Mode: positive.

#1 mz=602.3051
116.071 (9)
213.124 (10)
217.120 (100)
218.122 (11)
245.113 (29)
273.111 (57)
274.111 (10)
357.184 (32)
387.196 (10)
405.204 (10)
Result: Likely formula C26H43N5O11 ([M+H]+, ion C26H44N5O11+). A better scan would help confirm this. RT 178 s.
Peak assignments: 116.071 C5H10NO2+; 213.124 C10H17N2O3+; 217.120 C9H17N2O4+; 245.113 C10H17N2O5+; 357.184 C13H29N2O9+; 387.196 C14H31N2O10+; 405.204 C21H29N2O6+

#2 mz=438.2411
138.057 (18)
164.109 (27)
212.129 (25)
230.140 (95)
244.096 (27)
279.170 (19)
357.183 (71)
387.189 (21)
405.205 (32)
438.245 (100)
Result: Ion formula probably C25H32N3O4+. RT 181 s.
Peak assignments: 138.057 C7H8NO2+; 164.109 C10H14NO+; 212.129 C11H18NO3+; 230.140 C11H20NO4+; 244.096 C14H14NO3+; 279.170 C15H23N2O3+

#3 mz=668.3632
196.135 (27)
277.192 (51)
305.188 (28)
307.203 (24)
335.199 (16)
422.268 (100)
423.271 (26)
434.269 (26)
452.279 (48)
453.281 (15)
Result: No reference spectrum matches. Candidate ion formulas, none certain: C34H54NO12+, score 0.51; C41H50NO7+, score 0.37. Under C34H54NO12+: fragment formulas: 335.199 C23H27O2+, 307.203 C22H27O+, 305.188 C22H25O+, 196.135 C11H18NO2+. RT 181 s.

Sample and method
Source: Homo sapiens
Mass spectrometer: maXis
Preparation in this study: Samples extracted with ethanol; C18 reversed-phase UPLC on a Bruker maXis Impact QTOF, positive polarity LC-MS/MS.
This injection: method: C18 RP-UPLC maXis Impact positive mode; clinical group: healthy late preterm infant; material: feces
